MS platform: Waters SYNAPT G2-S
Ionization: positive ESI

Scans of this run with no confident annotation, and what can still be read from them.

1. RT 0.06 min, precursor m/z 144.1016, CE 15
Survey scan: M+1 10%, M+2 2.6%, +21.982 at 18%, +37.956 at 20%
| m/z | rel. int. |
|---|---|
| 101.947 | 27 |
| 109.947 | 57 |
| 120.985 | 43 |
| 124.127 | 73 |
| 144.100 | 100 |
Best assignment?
Best ion formula, uncertain: C7H14NO2+. Some main peaks are unassigned, so the spectrum may be mixed.

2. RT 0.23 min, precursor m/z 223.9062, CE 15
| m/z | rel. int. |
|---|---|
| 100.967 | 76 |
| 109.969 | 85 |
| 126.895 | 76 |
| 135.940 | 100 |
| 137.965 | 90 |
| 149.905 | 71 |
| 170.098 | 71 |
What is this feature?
Likely inorganic or metal-containing ion. A better scan would help confirm this.

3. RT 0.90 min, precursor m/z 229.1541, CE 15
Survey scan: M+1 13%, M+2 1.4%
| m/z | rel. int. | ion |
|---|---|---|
| 114.056 | 2 |  |
| 114.091 | 4 | C6H12NO+ |
| 114.096 | 1 |  |
| 115.093 | 1 |  |
| 116.070 | 3 | C5H10NO2+ |
| 116.074 | 1 |  |
| 117.059 | 2 |  |
| 122.975 | 1 |  |
| 125.069 | 1 |  |
| 126.091 | 1 |  |
| 127.061 | 2 |  |
| 134.057 | 1 |  |
| 139.054 | 3 |  |
| 141.063 | 1 |  |
| 142.086 | 49 | C7H12NO2+ (C4H9NO lost) |
| 143.087 | 4 |  |
| 154.063 | 1 |  |
| 156.082 | 1 |  |
| 158.062 | 1 |  |
| 160.090 | 2 |  |
| 169.907 | 1 |  |
| 170.082 | 2 |  |
| 171.085 | 1 |  |
| 172.104 | 1 |  |
| 174.126 | 1 |  |
| 183.989 | 1 |  |
| 188.035 | 2 |  |
| 188.103 | 6 |  |
| 196.058 | 1 |  |
| 210.944 | 3 |  |
| 229.154 | 100 | precursor |
What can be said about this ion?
Tentatively Tmap, CC(C(=O)N1CCCC1C(=O)[O-])[N+](C)(C)C (C11H21N2O3, [M]+). A better scan would help confirm this.
Ranked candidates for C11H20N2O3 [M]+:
- Tmap, CC(C(=O)N1CCCC1C(=O)[O-])[N+](C)(C)C 63%
- other 37%

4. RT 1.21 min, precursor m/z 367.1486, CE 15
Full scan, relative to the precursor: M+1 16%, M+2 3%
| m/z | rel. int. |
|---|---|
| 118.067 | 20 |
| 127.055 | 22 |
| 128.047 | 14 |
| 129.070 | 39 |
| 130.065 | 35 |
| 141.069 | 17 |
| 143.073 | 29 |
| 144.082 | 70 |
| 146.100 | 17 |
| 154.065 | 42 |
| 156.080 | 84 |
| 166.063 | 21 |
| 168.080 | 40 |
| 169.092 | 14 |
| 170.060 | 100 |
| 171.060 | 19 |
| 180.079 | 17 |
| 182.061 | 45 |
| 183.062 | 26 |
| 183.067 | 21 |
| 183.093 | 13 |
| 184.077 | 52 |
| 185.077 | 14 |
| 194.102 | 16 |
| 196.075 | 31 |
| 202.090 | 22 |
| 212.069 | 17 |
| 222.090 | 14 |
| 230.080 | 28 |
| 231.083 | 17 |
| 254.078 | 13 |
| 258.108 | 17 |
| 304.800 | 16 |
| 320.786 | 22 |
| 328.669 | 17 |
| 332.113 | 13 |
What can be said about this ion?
Possibly a dimer of the ion at 184.077. Precursor loses H2O + NH3 to 332.113. Small ions: 130.065 C9H8N+, 129.070 C10H9+, 127.055 C10H7+. Commonly read as 130.065 (indole methylene), though other structures fit. Ranked ion formulas (unconfirmed): C17H23N2O7+ (score 0.17, explains 88%). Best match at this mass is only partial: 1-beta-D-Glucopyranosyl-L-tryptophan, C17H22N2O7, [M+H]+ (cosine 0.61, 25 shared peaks).

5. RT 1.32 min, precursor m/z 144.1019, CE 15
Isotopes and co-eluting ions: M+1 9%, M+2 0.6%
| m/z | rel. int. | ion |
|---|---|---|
| 100.113 | 6 | C6H14N+ (CO2 lost) |
| 102.055 | 9 | C4H8NO2+ (C3H6 lost) |
| 144.101 | 100 | precursor |
Best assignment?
The ion is C7H14NO2+. A better scan would help confirm this.

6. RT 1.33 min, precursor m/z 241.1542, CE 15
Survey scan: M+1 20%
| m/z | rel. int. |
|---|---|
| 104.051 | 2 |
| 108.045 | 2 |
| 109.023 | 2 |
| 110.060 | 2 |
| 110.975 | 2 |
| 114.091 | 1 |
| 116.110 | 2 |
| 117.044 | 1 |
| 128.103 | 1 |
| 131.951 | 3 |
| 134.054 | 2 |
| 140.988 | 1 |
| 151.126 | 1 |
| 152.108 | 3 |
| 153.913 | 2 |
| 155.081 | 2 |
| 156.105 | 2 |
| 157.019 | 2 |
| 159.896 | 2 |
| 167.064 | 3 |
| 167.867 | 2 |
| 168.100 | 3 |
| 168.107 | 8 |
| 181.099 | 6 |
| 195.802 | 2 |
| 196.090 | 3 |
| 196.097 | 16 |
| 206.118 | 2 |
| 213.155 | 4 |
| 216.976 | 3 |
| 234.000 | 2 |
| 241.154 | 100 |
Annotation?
Best ion formula, uncertain: C12H21N2O3+. A better scan would help confirm this.

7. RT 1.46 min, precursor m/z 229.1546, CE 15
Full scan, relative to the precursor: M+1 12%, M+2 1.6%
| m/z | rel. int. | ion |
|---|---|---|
| 103.055 | 15 | C8H7+ |
| 114.052 | 4 |  |
| 114.091 | 8 | C6H12NO+ |
| 114.926 | 5 |  |
| 118.090 | 3 |  |
| 119.990 | 2 |  |
| 121.065 | 27 | C8H9O+ |
| 122.023 | 1 |  |
| 122.069 | 3 |  |
| 124.999 | 2 |  |
| 127.164 | 2 |  |
| 139.016 | 2 |  |
| 142.086 | 100 | C7H12NO2+ (C4H9NO lost) |
| 142.144 | 2 |  |
| 143.090 | 14 |  |
| 145.074 | 4 |  |
| 147.108 | 2 |  |
| 148.910 | 3 |  |
| 150.007 | 3 |  |
| 150.052 | 2 |  |
| 151.897 | 2 |  |
| 152.072 | 4 | C8H10NO2+ (C3H11NO lost) |
| 154.176 | 3 |  |
| 155.124 | 3 |  |
| 157.076 | 2 |  |
| 168.063 | 2 |  |
| 171.034 | 3 |  |
| 187.108 | 2 |  |
| 188.913 | 2 |  |
| 192.802 | 3 |  |
| 206.147 | 2 |  |
| 214.761 | 3 |  |
| 218.974 | 2 |  |
| 224.192 | 2 |  |
| 225.744 | 2 |  |
| 229.155 | 92 | precursor |
Best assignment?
Tentatively Tmap, CC(C(=O)N1CCCC1C(=O)[O-])[N+](C)(C)C (C11H21N2O3, [M]+). A better scan would help confirm this.
Ranked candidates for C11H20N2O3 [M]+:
- Tmap, CC(C(=O)N1CCCC1C(=O)[O-])[N+](C)(C)C 63%
- other 37%

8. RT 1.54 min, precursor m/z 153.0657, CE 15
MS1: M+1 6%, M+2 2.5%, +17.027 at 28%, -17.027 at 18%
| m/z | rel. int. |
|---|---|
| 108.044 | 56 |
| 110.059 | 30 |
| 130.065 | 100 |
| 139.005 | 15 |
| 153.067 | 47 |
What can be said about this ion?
Likely formula C7H8N2O2 ([M+H]+, ion C7H9N2O2+).
